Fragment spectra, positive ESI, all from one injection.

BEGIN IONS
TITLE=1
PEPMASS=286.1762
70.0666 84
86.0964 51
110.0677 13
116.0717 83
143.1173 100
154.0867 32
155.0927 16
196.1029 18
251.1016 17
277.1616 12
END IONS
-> Likely formula C13H23N3O4 ([M+H]+, ion C13H24N3O4+). Confidence 0.71. Observed at 3.7 min.
Peaks: m/z 154.0867 C8H12NO2+ | m/z 143.1173 C7H15N2O+ | m/z 116.0717 C5H10NO2+ | m/z 86.0964 C5H12N+
Chance of each structure for C13H23N3O4 [M+H]+: Gly-Ile-Pro, CCC(C)C(NC(=O)CN)C(=O)N1CCCC1C(=O)O, p=0.15 | Ile-Gly-Pro, CCC(C)C(N)C(=O)NCC(=O)N1CCCC1C(=O)O, p=0.12 | CC(C)CC(N)C(=O)NCC(=O)N1CCCC1C(=O)O, p=0.10 | Gly-Leu-Pro, CC(C)CC(NC(=O)CN)C(=O)N1CCCC1C(=O)O, p=0.10 | Ala-Val-Pro, CC(N)C(=O)NC(C(=O)N1CCCC1C(=O)O)C(C)C, p=0.04 | other, p=0.49

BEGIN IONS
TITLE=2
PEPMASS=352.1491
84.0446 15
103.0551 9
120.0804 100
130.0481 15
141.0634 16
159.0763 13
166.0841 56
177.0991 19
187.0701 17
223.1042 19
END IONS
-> Tentatively Glu-Gly-Phe, NC(CCC(=O)O)C(=O)NCC(=O)NC(Cc1ccccc1)C(=O)O or a related isomer (C16H21N3O6, [M+H]+). Confidence 0.52. Observed at 3.7 min.
Peaks: m/z 159.0763 C6H11N2O3+ | m/z 120.0804 C8H10N+ | m/z 103.0551 C8H7+ | m/z 84.0446 C4H6NO+
Chance of each structure for C16H21N3O6 [M+H]+: Glu-Gly-Phe, NC(CCC(=O)O)C(=O)NCC(=O)NC(Cc1ccccc1)C(=O)O, p=0.22 | NC(CCC(=O)NCC(=O)NC(Cc1ccccc1)C(=O)O)C(=O)O (in silico), p=0.06 | other, p=0.72

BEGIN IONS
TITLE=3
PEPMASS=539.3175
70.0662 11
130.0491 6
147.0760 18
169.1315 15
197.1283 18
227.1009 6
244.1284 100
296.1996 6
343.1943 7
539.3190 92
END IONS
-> Tentatively CC(C)C(N)C(=O)N1CCCC1C(=O)NC(C(=O)N1CCCC1C(=O)NC(CCC(N)=O)C(=O)O)C(C)C or a related isomer (C25H42N6O7, [M+H]+). Class: Carboxylic acids and derivatives. Confidence 0.63. Observed at 3.7 min.
Peaks: m/z 539.3190 C25H43N6O7+ (precursor) | m/z 343.1943 C10H27N6O7+ | m/z 197.1283 C10H17N2O2+ | m/z 147.0760 C5H11N2O3+ | m/z 70.0662 C4H8N+
Chance of each structure for C25H42N6O7 [M+H]+: CC(C)C(N)C(=O)N1CCCC1C(=O)NC(C(=O)N1CCCC1C(=O)NC(CCC(N)=O)C(=O)O)C(C)C, p=0.63 | other, p=0.37

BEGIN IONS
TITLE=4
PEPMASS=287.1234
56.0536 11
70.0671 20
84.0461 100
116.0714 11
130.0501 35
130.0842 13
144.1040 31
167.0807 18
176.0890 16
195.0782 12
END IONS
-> Losses from the precursor: C8H13NO5 to 84.0461. Small ions: 130.0501 C5H8NO3+, 116.0714 C5H10NO2+. Observed at 3.7 min.

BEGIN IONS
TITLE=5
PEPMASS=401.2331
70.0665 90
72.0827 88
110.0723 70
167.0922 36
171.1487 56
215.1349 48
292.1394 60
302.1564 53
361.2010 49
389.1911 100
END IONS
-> Unknown. Observed at 3.6 min.

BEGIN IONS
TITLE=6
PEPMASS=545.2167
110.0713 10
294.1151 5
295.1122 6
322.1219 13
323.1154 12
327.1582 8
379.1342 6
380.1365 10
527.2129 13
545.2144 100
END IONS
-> Likely formula C24H29N7O8 ([M+H]+, ion C24H30N7O8+). What was isolated is the M+1 isotope of that ion. Confidence 0.75. Observed at 3.7 min.

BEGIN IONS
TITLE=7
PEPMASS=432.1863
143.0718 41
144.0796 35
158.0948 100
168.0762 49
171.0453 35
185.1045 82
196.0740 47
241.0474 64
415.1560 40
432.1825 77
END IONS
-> Not annotated. Observed at 3.6 min.

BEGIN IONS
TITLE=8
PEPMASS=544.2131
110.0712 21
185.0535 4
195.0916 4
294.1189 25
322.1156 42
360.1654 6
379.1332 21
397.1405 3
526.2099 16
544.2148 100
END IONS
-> Likely formula C24H29N7O8 ([M+H]+, ion C24H30N7O8+). Class: Polypeptides. Confidence 0.87. Observed at 3.6 min.
Peaks: m/z 544.2148 C24H30N7O8+ (precursor) | m/z 379.1332 C22H15N6O+ | m/z 322.1156 C13H16N5O5+ | m/z 195.0916 C13H11N2+ | m/z 110.0712 C5H8N3+

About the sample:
Source given for the study: vinegar
MS platform: Agilent 5977B,  TripleTOF5600
Material: commercial vinegar
Study: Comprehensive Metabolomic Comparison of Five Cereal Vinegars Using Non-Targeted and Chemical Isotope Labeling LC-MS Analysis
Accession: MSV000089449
